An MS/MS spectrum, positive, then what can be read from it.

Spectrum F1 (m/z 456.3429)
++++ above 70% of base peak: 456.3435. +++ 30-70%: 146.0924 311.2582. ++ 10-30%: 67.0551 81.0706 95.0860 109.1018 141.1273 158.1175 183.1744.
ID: Ion formula probably C24H46N3O5+. (p = 0.56). CE 27.5.
Assigned peaks: 67.0551: C5H7+; 81.0706: C6H9+; 95.0860: C7H11+; 109.1018: C8H13+; 141.1273: C9H17O+; 146.0924: C5H12N3O2+; 158.1175: C8H16NO2+; 183.1744: C12H23O+; 311.2582: C19H35O3+; 456.3435: C24H46N3O5+ precursor

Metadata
Study organism: Astragalus membranaceus
Mass spectrometer: Q Exactive
Project: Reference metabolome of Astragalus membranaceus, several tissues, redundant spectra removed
